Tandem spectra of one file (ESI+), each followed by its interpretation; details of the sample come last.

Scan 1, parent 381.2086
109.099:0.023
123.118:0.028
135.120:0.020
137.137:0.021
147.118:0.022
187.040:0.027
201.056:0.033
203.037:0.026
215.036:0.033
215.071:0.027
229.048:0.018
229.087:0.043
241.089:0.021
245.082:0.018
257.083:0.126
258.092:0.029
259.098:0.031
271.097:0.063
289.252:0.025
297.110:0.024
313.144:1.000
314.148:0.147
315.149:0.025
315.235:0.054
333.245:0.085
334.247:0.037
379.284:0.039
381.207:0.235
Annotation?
Likely formula C24H28O4 ([M+H]+, ion C24H29O4+). Class: Coumarins and derivatives. It comes off at 9.5 min.
Peaks: 381.207 C24H29O4+ (precursor) | 313.144 C19H21O4+ loss of C5H8 | 271.097 C16H15O4+ | 257.083 C15H13O4+ | 229.087 C14H13O3+
Structure candidates for C24H28O4 [M+H]+, most likely first: Ponfolin, C=CC(C)(C)Oc1c2c(c(C(C)(C)C=C)c3oc(=O)ccc13)OC(C)(C)C=C2: 48% | Clausarin, C=CC(C)(C)c1cc2c(O)c3c(c(C(C)(C)C=C)c2oc1=O)OC(C)(C)C=C3: 6% | something else: 46%

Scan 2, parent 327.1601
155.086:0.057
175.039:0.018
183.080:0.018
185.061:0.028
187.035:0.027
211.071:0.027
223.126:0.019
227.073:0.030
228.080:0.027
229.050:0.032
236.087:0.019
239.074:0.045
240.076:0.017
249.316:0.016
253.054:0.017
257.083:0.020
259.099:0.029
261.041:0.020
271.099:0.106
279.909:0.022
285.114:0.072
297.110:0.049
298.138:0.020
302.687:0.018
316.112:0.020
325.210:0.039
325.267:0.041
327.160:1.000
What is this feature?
Likely formula C20H22O4 ([M+H]+, ion C20H23O4+). It comes off at 9.6 min.

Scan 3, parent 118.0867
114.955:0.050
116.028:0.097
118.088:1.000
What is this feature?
Tentative composition C5H12NO2+. This scan alone may not settle the call. It comes off at 9.5 min.

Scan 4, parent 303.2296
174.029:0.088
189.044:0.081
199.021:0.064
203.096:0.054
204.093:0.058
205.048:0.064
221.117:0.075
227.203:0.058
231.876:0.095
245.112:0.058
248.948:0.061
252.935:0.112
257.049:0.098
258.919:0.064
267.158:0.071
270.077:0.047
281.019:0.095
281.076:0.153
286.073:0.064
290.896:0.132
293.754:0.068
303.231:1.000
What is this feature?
Composition C18H32NaO2+; not identified further. This ion alone may not settle the call. It comes off at 9.6 min.

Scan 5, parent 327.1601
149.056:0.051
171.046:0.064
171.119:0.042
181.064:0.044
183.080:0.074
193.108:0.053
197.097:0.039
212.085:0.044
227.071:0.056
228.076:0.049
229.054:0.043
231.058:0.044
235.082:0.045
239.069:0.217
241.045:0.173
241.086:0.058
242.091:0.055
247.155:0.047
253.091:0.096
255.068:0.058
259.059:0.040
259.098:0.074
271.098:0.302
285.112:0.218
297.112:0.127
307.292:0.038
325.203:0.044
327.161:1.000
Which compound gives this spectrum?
Tentative composition C20H23O4+. It comes off at 9.6 min.
Peaks: 327.161 C20H23O4+ (precursor) | 297.112 C18H17O4+ loss of C2H6 | 285.112 C17H17O4+ loss of C3H6 | 271.098 C16H15O4+ loss of C4H8 | 259.098 C15H15O4+ loss of C5H8 | 255.068 C15H11O4+ loss of C5H12 | 241.086 C15H13O3+ loss of C5H10O | 239.069 C15H11O3+ loss of C5H12O | 227.071 C14H11O3+ | 197.097 C14H13O+ | 183.080 C13H11O+ | 181.064 C13H9O+ | 171.119 C13H15+
Structure candidates for C20H22O4 [M+H]+, most likely first: Dentatin, C=CC(C)(C)c1c2c(c(OC)c3ccc(=O)oc13)C=CC(C)(C)O2: 32% | Dipetalin, COc1c2c(c3ccc(=O)oc3c1CC=C(C)C)OC(C)(C)C=C2: 6% | COc1cc(C=Cc2cc(O)c(CC=C(C)C)c(O)c2)ccc1O: 5% | COc1c2c(c(CC=C(C)C)c3oc(=O)ccc13)OC(C)(C)C=C2: 3% | something else: 54%

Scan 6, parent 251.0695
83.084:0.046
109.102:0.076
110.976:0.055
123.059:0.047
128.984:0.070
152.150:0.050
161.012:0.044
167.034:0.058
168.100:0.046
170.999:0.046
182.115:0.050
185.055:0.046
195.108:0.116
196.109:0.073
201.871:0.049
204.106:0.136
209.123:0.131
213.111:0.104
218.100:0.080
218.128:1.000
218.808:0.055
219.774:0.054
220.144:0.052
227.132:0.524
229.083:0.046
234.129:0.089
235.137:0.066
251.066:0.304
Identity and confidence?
Tentative composition C14H12NaO3+. This ion alone may not settle the call. Some main peaks are unassigned, so the spectrum may be mixed. It comes off at 9.5 min.

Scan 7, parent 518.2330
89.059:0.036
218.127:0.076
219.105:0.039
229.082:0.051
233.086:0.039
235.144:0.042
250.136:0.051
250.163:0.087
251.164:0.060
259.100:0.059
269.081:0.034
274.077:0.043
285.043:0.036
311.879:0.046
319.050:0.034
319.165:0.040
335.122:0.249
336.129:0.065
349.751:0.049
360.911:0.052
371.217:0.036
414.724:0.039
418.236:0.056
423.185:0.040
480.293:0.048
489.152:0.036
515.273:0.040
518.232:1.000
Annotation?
Tentative composition C32H33NNaO4+. This ion alone may not settle the call. It comes off at 9.6 min.

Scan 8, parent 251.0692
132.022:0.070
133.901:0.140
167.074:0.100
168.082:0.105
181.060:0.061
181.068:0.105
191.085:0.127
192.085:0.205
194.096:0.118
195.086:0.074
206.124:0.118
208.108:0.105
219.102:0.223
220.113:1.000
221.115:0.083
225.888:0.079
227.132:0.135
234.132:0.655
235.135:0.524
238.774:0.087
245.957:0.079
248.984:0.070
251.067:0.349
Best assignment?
Composition C14H12NaO3+; not identified further. This ion alone may not settle the call. Some main peaks are unassigned, so the spectrum may be mixed. It comes off at 9.7 min.

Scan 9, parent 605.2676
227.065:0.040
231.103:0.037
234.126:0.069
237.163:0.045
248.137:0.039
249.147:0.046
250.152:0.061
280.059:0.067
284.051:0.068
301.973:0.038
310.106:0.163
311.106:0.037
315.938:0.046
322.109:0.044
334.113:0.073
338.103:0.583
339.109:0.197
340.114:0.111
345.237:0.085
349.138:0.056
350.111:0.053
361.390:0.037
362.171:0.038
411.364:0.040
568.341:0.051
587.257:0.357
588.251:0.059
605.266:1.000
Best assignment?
Precursor loses H2O to 587.257. Ranked ion formulas (unconfirmed): C30H41N2O11+ (86% of fragment height); C37H37N2O6+ (86% of fragment height). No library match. It comes off at 9.4 min.

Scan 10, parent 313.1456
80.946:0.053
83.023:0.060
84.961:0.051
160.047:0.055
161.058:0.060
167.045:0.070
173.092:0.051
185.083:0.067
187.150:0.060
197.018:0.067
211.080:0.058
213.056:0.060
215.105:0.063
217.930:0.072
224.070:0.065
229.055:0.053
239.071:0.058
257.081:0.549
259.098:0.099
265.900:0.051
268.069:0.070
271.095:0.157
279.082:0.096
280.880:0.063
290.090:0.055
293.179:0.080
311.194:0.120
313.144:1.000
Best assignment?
Tentative composition C19H21O4+. It comes off at 9.2 min.

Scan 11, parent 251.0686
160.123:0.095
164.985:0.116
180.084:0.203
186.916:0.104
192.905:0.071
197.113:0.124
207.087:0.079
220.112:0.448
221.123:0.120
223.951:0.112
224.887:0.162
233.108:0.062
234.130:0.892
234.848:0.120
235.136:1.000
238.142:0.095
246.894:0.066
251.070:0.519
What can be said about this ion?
Tentative composition C14H12NaO3+. This ion alone may not settle the call. Some main peaks are unassigned, so the spectrum may be mixed. It comes off at 9.7 min.

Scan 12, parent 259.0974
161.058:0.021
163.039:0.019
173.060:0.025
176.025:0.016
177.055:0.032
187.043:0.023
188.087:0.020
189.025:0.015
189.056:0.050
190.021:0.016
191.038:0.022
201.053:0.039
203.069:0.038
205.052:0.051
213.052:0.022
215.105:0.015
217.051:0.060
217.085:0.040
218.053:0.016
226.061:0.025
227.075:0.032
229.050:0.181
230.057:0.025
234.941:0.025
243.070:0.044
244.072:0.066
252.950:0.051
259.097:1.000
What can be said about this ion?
Likely formula C15H14O4 ([M+H]+, ion C15H15O4+). It comes off at 9.4 min.
Peaks: 259.097 C15H15O4+ (precursor) | 229.050 C13H9O4+ loss of C2H6 | 217.085 C13H13O3+ loss of C2H2O | 217.051 C12H9O4+ loss of C3H6 | 215.105 C14H15O2+ loss of CO2 | 205.052 C11H9O4+ loss of C4H6 | 203.069 C12H11O3+ loss of C3H4O | 189.056 C11H9O3+ loss of C4H6O | 177.055 C10H9O3+ loss of C5H6O | 173.060 C11H9O2+ loss of C4H6O2 | 163.039 C9H7O3+ loss of C6H8O
Structure candidates for C15H14O4 [M+H]+, most likely first: Xanthoxyletin, COc1c2c(cc3oc(=O)ccc13)OC(C)(C)C=C2: 24% | 5-Methoxyseselin, COc1cc2c(c3oc(=O)ccc13)C=CC(C)(C)O2: 7% | something else: 69%

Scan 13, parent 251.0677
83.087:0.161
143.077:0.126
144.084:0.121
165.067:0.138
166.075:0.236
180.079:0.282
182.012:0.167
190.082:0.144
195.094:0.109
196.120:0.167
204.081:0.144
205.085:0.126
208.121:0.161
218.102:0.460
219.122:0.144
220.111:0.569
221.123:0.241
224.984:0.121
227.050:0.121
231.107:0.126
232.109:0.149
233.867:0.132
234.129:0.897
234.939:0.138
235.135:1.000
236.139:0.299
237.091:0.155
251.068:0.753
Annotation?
Composition C14H12NaO3+; not identified further. This ion alone may not settle the call. It comes off at 9.6 min.

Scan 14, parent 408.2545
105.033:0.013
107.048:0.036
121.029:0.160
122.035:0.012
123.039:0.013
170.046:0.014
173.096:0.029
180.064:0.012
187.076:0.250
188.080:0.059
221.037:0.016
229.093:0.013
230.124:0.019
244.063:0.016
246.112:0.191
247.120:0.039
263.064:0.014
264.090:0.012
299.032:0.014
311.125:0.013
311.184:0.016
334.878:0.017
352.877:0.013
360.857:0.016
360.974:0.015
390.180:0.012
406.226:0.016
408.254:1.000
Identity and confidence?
Tentative composition C26H34NO3+. This scan alone may not settle the call. It comes off at 9.2 min.
Peaks: 408.254 C26H34NO3+ (precursor) | 246.112 C14H16NO3+ | 187.076 C12H11O2+ | 173.096 C12H13O+ | 121.029 C7H5O2+ | 107.048 C7H7O+ | 105.033 C7H5O+

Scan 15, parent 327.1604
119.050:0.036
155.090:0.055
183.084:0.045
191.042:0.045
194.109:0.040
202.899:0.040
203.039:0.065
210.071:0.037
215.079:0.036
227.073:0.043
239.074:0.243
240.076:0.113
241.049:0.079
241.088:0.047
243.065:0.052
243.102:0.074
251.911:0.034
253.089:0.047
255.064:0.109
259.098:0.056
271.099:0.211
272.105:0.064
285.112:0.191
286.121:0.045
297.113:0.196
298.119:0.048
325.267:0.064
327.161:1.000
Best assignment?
Likely formula C20H22O4 ([M+H]+, ion C20H23O4+). It comes off at 9.6 min.

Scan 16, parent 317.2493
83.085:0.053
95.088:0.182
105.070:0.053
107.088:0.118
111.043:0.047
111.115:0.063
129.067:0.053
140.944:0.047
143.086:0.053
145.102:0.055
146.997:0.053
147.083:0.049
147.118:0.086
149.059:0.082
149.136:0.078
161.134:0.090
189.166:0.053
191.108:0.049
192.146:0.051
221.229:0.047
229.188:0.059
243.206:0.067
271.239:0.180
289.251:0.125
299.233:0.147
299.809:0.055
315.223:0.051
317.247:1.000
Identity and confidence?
Composition C21H33O2+; not identified further. This scan alone may not settle the call. It comes off at 9.7 min.

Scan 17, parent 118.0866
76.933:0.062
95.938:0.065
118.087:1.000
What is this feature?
Composition C5H12NO2+; not identified further. This scan alone may not settle the call. It comes off at 9.7 min.

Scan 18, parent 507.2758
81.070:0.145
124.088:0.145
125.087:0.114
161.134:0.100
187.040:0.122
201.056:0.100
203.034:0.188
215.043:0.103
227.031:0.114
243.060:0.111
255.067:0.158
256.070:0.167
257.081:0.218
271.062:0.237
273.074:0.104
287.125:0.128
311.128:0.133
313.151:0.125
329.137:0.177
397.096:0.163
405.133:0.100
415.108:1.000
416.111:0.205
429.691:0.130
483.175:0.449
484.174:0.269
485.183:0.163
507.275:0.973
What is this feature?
Tentative composition C31H39O6+. This scan alone may not settle the call. Some main peaks are unassigned, so the spectrum may be mixed. It comes off at 9.3 min.

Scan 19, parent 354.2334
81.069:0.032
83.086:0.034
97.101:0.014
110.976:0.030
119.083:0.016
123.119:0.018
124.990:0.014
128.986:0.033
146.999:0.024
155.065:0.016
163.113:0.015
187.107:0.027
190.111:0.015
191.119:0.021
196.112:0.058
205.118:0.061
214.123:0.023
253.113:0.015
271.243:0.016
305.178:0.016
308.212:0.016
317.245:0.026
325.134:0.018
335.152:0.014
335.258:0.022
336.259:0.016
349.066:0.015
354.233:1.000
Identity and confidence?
Fragments with one fitting formula: 97.101 C7H13+, 83.086 C6H11+. No confident formula. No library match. It comes off at 9.7 min.

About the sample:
Organism or sample type: Citrus sinensis
Instrument: maXis 4G
Preparation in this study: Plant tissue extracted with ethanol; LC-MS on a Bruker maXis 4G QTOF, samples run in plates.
Study design: Citrus trees in groves affected by huanglongbing (HLB, citrus greening) were sampled for leaves, roots and budwood, and extracted with ethanol for untargeted metabolomics. The design compares tissues and disease ratings across rootstocks, scions and groves.
This injection: genotype: rootstock: Swingle; strain: Hamlin; material: Roots; hlb disease rating: 3
Data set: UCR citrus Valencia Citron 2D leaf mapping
